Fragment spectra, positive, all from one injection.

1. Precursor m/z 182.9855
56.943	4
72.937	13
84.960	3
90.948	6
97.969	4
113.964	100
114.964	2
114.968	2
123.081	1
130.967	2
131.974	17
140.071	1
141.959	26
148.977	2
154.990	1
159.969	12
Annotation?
Reads as inorganic or metal-containing ion. Confidence 0.80. It comes off at 2.3 min.

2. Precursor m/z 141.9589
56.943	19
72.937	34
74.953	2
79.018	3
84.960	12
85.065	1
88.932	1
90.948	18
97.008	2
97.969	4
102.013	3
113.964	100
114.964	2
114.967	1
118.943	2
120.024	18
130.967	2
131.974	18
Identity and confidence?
Reads as inorganic or metal-containing ion. Confidence 0.80. It comes off at 2.3 min.

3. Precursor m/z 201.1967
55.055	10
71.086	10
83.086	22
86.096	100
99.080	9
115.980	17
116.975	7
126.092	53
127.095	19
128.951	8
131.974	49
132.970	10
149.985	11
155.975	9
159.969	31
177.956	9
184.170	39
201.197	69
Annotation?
Likely formula C11H24N2O ([M+H]+, ion C11H25N2O+). It comes off at 2.3 min.

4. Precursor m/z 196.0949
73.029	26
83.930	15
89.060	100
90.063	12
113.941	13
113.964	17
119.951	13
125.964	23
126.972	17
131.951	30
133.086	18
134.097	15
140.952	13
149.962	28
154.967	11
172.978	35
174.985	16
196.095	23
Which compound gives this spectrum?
Best ion formula, uncertain: C8H15NNaO3+. This ion alone may not settle the call. Much of the strong signal is not assigned to this ion. It comes off at 2.3 min.

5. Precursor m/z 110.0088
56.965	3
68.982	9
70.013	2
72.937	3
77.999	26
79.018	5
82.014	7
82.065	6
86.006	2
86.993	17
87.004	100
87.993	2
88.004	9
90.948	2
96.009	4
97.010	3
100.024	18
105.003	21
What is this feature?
Likely magnesium adduct ion: MgC3H4NO2+. Confidence 0.94. It comes off at 2.3 min.

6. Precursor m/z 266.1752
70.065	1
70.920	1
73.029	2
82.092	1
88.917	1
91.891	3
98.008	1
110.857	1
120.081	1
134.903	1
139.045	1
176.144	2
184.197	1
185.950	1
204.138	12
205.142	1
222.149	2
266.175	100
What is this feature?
Likely formula C15H23NO3 ([M+H]+, ion C15H24NO3+). Confidence 0.81. It comes off at 2.3 min.
Fragment ions: 70.065 C4H8N+; 73.029 C3H5O2+; 120.081 C8H10N+; 176.144 C12H18N+ loss of C3H6O3; 204.138 C13H18NO+ loss of C2H6O2; 222.149 C13H20NO2+ loss of C2H4O; 266.175 C15H24NO3+ precursor

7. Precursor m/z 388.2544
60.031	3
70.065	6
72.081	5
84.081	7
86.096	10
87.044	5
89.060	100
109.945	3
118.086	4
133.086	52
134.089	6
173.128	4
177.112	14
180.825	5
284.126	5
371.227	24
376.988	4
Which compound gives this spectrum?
Likely Octaethylene glycol, OCCOCCOCCOCCOCCOCCOCCOCCO (C16H34O9, [M+NH4]+). Likely class: Organooxygen compounds. Confidence 0.89. It comes off at 2.3 min.
Ranked candidates for C16H34O9 [M+NH4]+: Octaethylene glycol, OCCOCCOCCOCCOCCOCCOCCOCCO (89%); something else (11%)
Fragment ions: 87.044 C4H7O2+; 89.060 C4H9O2+ from *CCOCCO; 133.086 C6H13O3+ from *CCOCCOCCO; 177.112 C8H17O4+ from *CCOCCOCCOCCO; 371.227 C16H35O9+ loss of NH3

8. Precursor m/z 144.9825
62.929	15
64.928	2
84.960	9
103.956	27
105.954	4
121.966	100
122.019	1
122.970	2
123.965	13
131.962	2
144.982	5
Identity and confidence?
Reads as inorganic or metal-containing ion. Confidence 0.80. It comes off at 2.4 min.

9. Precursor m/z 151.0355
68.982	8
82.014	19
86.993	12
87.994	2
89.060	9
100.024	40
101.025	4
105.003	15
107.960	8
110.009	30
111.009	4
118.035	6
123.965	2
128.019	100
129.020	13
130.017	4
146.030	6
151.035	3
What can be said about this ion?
Likely magnesium adduct ion: MgC5H7N2O2+. Confidence 0.79. It comes off at 2.4 min.

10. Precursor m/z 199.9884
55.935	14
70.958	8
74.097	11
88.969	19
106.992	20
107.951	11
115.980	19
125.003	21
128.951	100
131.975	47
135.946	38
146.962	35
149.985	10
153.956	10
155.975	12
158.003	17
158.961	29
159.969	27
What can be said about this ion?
Reads as inorganic or metal-containing ion. Confidence 0.80. It comes off at 2.4 min.

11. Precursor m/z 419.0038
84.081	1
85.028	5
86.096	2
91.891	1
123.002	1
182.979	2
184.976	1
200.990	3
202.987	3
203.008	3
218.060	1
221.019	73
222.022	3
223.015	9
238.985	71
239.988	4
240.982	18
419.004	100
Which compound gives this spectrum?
[M+Na]+ of C12H19Cl3O8; probably Sucralose, OCC1OC(OC2(CCl)OC(CCl)C(O)C2O)C(O)C(O)C1Cl or a near isomer. Confidence 0.88. It comes off at 2.4 min.
Ranked candidates for C12H19Cl3O8 [M+Na]+: Sucralose, OCC1OC(OC2(CCl)OC(CCl)C(O)C2O)C(O)C(O)C1Cl (88%); something else (12%)
Fragment ions: 85.028 C4H5O2+; 203.008 C6H9ClNaO4+; 221.019 C6H11ClNaO5+; 223.015 C11H8ClO3+; 238.985 C6H10Cl2NaO4+; 240.982 C11H7Cl2O2+; 419.004 C12H19Cl3NaO8+ precursor

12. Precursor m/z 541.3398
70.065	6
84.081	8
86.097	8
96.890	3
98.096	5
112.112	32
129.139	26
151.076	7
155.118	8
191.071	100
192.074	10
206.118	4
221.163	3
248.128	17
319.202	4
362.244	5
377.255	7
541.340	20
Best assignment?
Likely formula C30H44N4O5 ([M+H]+, ion C30H45N4O5+). Confidence 0.89. It comes off at 2.4 min.
Fragment ions: 70.065 C4H8N+; 84.081 C5H10N+; 86.097 C5H12N+; 98.096 C6H12N+; 112.112 C7H14N+; 129.139 C7H17N2+; 151.076 C9H11O2+; 155.118 C8H15N2O+; 191.071 C11H11O3+; 248.128 C14H18NO3+; 319.202 C18H27N2O3+; 362.244 C20H32N3O3+; 377.255 C20H33N4O3+; 541.340 C30H45N4O5+ precursor

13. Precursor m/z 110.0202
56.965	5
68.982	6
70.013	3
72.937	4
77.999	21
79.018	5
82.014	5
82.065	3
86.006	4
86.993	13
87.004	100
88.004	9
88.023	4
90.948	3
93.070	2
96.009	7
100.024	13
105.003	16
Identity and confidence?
Likely magnesium adduct ion: MgC2H4N3O+. Confidence 0.65. It comes off at 2.4 min.

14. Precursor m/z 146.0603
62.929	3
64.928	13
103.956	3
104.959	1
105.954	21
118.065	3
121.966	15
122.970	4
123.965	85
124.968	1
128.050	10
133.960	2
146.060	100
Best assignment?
Best ion formula, uncertain: C9H8NO+. Much of the strong signal is not assigned to this ion. It comes off at 2.5 min.

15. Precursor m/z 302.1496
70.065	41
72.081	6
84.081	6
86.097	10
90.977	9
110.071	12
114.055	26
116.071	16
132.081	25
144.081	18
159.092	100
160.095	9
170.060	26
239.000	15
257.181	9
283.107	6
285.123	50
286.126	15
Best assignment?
[M+H]+ of C16H19N3O3; a weak lead is trp-pro, NC(Cc1c[nH]c2ccccc12)C(=O)N1CCCC1C(=O)O or something close to it. Confidence 0.67. It comes off at 2.5 min.
Ranked candidates for C16H19N3O3 [M+H]+: trp-pro, NC(Cc1c[nH]c2ccccc12)C(=O)N1CCCC1C(=O)O (67%); something else (33%)
Fragment ions: 70.065 C4H8N+; 72.081 C4H10N+; 84.081 C5H10N+; 86.097 C5H12N+; 110.071 C5H8N3+; 114.055 C5H8NO2+; 116.071 C5H10NO2+; 132.081 C9H10N+; 144.081 C10H10N+; 159.092 C10H11N2+; 170.060 C11H8NO+; 285.123 C16H17N2O3+ loss of NH3

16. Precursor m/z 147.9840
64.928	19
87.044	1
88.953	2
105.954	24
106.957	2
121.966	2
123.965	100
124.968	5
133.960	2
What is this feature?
Reads as inorganic or metal-containing ion. Confidence 0.80. It comes off at 2.5 min.

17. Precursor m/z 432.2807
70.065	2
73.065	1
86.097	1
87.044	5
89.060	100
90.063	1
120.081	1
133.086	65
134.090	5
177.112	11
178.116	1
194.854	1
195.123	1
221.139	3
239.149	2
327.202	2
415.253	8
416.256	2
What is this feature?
Likely Nonaethylene glycol, OCCOCCOCCOCCOCCOCCOCCOCCOCCO (C18H38O10, [M+NH4]+). Likely class: Organooxygen compounds. Confidence 0.87. It comes off at 2.5 min.
Ranked candidates for C18H38O10 [M+NH4]+: Nonaethylene glycol, OCCOCCOCCOCCOCCOCCOCCOCCOCCO (87%); something else (13%)
Fragment ions: 87.044 C4H7O2+; 89.060 C4H9O2+ from *CCOCCO; 133.086 C6H13O3+ from *CCOCCOCCO; 177.112 C8H17O4+ from *CCOCCOCCOCCO

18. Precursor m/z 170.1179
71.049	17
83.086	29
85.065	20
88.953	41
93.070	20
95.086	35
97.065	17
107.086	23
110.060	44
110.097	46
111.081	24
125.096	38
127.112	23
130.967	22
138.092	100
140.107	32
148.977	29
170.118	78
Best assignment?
Likely formula C9H15NO2 ([M+H]+, ion C9H16NO2+). Confidence 0.82. It comes off at 2.5 min.
Fragment ions: 71.049 C4H7O+ loss of C5H9NO; 83.086 C6H11+ loss of C3H5NO2; 85.065 C5H9O+ loss of C4H7NO; 93.070 C7H9+ loss of C2H7NO2; 95.086 C7H11+ loss of C2H5NO2; 97.065 C6H9O+ loss of C3H7NO; 107.086 C8H11+ loss of CH5NO2; 110.060 C6H8NO+ loss of C3H8O; 110.097 C7H12N+ loss of C2H4O2; 111.081 C7H11O+ loss of C2H5NO; 125.096 C8H13O+ loss of CH3NO; 127.112 C8H15O+ loss of HNCO; 138.092 C8H12NO+ loss of CH4O; 140.107 C8H14NO+ loss of CH2O; 170.118 C9H16NO2+ precursor

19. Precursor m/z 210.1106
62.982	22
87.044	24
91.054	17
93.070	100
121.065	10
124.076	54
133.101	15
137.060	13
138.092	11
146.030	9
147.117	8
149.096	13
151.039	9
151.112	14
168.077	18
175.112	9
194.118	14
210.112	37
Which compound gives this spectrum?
Best ion formula, uncertain: C11H16NO3+. Confidence 0.89. It comes off at 2.5 min.
Fragment ions: 87.044 C4H7O2+; 91.054 C7H7+; 93.070 C7H9+; 121.065 C8H9O+ loss of C3H7NO2; 124.076 C7H10NO+ loss of C4H6O2; 133.101 C10H13+ loss of CH3NO3; 137.060 C8H9O2+ loss of C3H7NO; 138.092 C8H12NO+ loss of C3H4O2; 149.096 C10H13O+ loss of CH3NO2; 151.039 C8H7O3+ loss of C3H9N; 151.112 C10H15O+ loss of CHNO2; 210.112 C11H16NO3+ precursor

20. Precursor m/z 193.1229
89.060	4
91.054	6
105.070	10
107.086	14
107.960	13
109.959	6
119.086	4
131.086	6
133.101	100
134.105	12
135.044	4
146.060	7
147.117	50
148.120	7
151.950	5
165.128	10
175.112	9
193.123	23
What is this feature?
Likely formula C12H16O2 ([M+H]+, ion C12H17O2+). Confidence 0.80. It comes off at 2.6 min.
Fragment ions: 91.054 C7H7+; 105.070 C8H9+ loss of C4H8O2; 107.086 C8H11+ loss of C4H6O2; 131.086 C10H11+ loss of C2H6O2; 133.101 C10H13+ loss of C2H4O2; 135.044 C8H7O2+ loss of C4H10; 147.117 C11H15+ loss of CH2O2; 165.128 C11H17O+ loss of CO; 175.112 C12H15O+ loss of H2O; 193.123 C12H17O2+ precursor

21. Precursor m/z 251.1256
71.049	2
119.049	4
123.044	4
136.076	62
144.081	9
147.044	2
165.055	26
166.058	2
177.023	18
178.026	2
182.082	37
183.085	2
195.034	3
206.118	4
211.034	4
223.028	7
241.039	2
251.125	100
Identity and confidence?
Best ion formula, uncertain: C12H20NaO4+. A better scan would help confirm this. It comes off at 2.6 min.

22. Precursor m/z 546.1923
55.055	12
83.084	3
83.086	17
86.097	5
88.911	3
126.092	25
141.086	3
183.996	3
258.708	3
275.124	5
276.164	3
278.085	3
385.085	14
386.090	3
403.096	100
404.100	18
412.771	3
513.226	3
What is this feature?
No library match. Formula: undetermined. Low-mass fragments fit 126.092 C7H12NO+, 86.097 C5H12N+, 83.086 C6H11+, 55.055 C4H7+. It comes off at 2.6 min.

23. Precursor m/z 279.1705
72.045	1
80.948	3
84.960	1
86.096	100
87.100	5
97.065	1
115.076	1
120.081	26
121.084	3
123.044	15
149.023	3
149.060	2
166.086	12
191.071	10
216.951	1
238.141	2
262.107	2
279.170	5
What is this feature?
[M+H]+ of C15H22N2O3; a weak lead is H-Leu-Phe-OH, CC(C)CC(N)C(=O)NC(Cc1ccccc1)C(=O)O or something close to it. Confidence 0.51. It comes off at 2.6 min.
Ranked candidates for C15H22N2O3 [M+H]+: H-Leu-Phe-OH, CC(C)CC(N)C(=O)NC(Cc1ccccc1)C(=O)O (51%); H-Ile-Phe, CCC(C)C(N)C(=O)NC(Cc1ccccc1)C(=O)O (6%); something else (43%)
Fragment ions: 86.096 C5H12N+; 120.081 C8H10N+; 123.044 C7H7O2+; 166.086 C9H12NO2+; 191.071 C11H11O3+ loss of C4H12N2; 279.170 C15H23N2O3+ precursor

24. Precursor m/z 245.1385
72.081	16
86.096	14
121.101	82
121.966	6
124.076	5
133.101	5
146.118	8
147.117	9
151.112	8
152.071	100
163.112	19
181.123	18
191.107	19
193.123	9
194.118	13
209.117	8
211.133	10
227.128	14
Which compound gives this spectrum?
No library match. Formula: undetermined. Neutral losses: H2O to 227.128, 3 H2O to 191.107, CH2O2 + H2O to 181.123. Low-mass fragments fit 151.112 C10H15O+, 124.076 C7H10NO+, 121.101 C9H13+, 86.096 C5H12N+, 72.081 C4H10N+. It comes off at 2.6 min.

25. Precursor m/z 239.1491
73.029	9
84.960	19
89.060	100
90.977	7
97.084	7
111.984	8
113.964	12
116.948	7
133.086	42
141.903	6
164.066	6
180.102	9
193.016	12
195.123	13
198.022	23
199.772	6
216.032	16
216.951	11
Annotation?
Likely pentaethylene glycol, OCCOCCOCCOCCOCCO (C10H22O6, [M+H]+). Confidence 0.71. It comes off at 2.6 min.
Ranked candidates for C10H22O6 [M+H]+: pentaethylene glycol, OCCOCCOCCOCCOCCO (71%); something else (29%)
Fragment ions: 73.029 C3H5O2+; 89.060 C4H9O2+ from *CCOCCO; 133.086 C6H13O3+ from *CCOCCOCCO; 195.123 C8H19O5+ loss of C2H4O

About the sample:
Organism or sample type: Homo sapiens
Instrument: Q Exactive
Study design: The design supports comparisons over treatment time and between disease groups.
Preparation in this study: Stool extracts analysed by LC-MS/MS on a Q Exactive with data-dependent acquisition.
Run details: material: feces; clinical group: ulcerative colitis; time: week 2
Title: Untargeted Metabolomics Samples UCSD
Tags: untargeted metabolomics, LCMS
